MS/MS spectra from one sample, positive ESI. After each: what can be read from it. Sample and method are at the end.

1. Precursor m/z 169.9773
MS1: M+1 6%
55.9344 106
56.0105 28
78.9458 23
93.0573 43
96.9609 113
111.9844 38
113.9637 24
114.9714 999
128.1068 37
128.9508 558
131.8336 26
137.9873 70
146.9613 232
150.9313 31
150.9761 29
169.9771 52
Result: Reads as inorganic or metal-containing ion. Eluted at 21.5 min. CE 25.

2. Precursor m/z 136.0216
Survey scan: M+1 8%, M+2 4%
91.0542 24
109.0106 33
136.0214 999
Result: Composition C7H6NS+; not identified further. Likely class: Benzothiazoles. A better scan would help confirm this. Eluted at 20.9 min. CE 25.
Peaks:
  136.0214: C7H6NS+ (precursor)
  109.0106: C6H5S+ (loss of HCN)

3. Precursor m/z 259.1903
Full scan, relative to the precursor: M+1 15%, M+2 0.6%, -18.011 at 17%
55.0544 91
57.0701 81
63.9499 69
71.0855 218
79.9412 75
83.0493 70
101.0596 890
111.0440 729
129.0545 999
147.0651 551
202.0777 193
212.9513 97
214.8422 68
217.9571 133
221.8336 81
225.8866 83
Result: Likely Mono(2-ethylhexyl) adipate, CCCCC(CC)COC(=O)CCCCC(=O)O or a close isomer (C14H26O4, [M+H]+). Eluted at 21.4 min. CE 25.
Peaks:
  147.0651: C6H11O4+ (loss of C8H16)
  129.0545: C6H9O3+ (loss of C8H18O)
  111.0440: C6H7O2+ (loss of C8H20O2)
  101.0596: C5H9O2+ (loss of C9H18O2)
  83.0493: C5H7O+ (loss of C9H20O3)
  71.0855: C5H11+ (loss of C9H16O4)
  57.0701: C4H9+
  55.0544: C4H7+
Chance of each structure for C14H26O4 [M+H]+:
  Mono(2-ethylhexyl) adipate, CCCCC(CC)COC(=O)CCCCC(=O)O, p=0.20
  Diisobutyl adipate, CC(C)COC(=O)CCCCC(=O)OCC(C)C, p=0.04
  something else, p=0.76

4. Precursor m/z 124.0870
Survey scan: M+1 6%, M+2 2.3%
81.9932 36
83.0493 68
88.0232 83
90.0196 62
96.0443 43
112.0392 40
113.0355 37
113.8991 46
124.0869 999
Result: Tentative composition C6H10N3+. A better scan would help confirm this. Eluted at 21.1 min. CE 25.

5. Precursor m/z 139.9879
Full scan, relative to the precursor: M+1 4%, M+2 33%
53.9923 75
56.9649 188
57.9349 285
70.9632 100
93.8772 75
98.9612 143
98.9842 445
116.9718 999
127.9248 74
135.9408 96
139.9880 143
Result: Reads as inorganic or metal-containing ion. Eluted at 21.7 min. CE 25.

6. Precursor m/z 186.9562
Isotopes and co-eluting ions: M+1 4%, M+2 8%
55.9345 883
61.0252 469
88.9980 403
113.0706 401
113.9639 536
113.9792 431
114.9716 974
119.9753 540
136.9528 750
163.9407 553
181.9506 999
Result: Reads as inorganic or metal-containing ion. Eluted at 20.9 min. CE 25.

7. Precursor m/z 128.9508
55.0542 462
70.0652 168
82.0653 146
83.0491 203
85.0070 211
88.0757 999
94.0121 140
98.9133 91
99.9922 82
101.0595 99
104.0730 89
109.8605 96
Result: Not annotated. The spectrum may be mixed. Eluted at 20.8 min. CE 25.

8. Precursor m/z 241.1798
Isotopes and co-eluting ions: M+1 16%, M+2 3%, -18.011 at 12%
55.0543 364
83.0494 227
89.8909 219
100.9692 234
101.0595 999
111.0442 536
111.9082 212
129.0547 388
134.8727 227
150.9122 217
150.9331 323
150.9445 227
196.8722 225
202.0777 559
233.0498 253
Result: Composition C14H25O3+; not identified further. A better scan would help confirm this. Much of the strong signal is not assigned to this ion. Eluted at 21.0 min. CE 25.

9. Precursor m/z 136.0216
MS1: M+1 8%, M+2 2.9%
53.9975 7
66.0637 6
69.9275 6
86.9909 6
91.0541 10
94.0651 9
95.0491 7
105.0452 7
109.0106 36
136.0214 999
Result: Composition C7H6NS+; not identified further. Eluted at 21.5 min. CE 25.

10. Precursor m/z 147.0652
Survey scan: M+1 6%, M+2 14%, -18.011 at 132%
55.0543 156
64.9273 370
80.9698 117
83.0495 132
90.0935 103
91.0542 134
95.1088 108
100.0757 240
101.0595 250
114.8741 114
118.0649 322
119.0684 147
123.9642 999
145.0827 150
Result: Composition C6H11O4+; not identified further. Much of the strong signal is not assigned to this ion. Eluted at 20.8 min. CE 25.

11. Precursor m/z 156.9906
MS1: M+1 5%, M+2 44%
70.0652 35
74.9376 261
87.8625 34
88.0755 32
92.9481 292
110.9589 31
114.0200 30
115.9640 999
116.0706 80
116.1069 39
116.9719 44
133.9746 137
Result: Reads as inorganic or metal-containing ion. Eluted at 21.2 min. CE 25.

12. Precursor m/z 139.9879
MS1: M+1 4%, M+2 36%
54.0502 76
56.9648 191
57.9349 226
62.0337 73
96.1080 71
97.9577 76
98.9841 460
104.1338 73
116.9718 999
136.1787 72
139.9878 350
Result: Reads as inorganic or metal-containing ion. Eluted at 21.2 min. CE 25.

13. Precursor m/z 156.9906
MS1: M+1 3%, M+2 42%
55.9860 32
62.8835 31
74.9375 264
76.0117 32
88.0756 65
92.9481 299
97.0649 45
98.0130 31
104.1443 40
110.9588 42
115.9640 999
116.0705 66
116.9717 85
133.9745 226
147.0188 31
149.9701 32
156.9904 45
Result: Reads as inorganic or metal-containing ion. Eluted at 20.8 min. CE 25.

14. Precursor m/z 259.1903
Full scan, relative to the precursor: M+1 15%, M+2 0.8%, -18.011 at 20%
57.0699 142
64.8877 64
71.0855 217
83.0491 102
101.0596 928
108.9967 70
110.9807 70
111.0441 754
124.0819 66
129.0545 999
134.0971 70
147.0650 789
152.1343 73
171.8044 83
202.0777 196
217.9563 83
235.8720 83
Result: Likely Mono(2-ethylhexyl) adipate, CCCCC(CC)COC(=O)CCCCC(=O)O or a close isomer (C14H26O4, [M+H]+). Eluted at 20.9 min. CE 25.
Peaks:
  147.0650: C6H11O4+ (loss of C8H16)
  129.0545: C6H9O3+ (loss of C8H18O)
  111.0441: C6H7O2+ (loss of C8H20O2)
  101.0596: C5H9O2+ (loss of C9H18O2)
  83.0491: C5H7O+ (loss of C9H20O3)
  71.0855: C5H11+ (loss of C9H16O4)
  57.0699: C4H9+
Chance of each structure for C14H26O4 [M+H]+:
  Mono(2-ethylhexyl) adipate, CCCCC(CC)COC(=O)CCCCC(=O)O, p=0.20
  Diisobutyl adipate, CC(C)COC(=O)CCCCC(=O)OCC(C)C, p=0.04
  something else, p=0.76

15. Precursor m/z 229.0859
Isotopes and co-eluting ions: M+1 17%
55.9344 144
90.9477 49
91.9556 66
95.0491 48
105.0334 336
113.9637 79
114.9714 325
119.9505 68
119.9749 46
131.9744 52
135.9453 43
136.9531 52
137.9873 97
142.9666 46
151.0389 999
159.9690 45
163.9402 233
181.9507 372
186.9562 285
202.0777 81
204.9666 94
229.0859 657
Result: Likely oxybenzone, COc1ccc(C(=O)c2ccccc2)c(O)c1 or a close isomer (C14H12O3, [M+H]+). Eluted at 21.0 min. CE 25.

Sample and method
Sample origin: Homo sapiens
Mass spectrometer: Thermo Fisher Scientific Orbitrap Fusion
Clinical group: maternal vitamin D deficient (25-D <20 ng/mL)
Material: infant stool
Extract: methanol
Sample metadata: sample source: Infant Stool MS Ionization; chromatography: Reversed phase; Phenomenex Luna C18 (100 mm x 1 mm, 3-micron, 100 angstrom Pore); vitamin d status: Low
Title: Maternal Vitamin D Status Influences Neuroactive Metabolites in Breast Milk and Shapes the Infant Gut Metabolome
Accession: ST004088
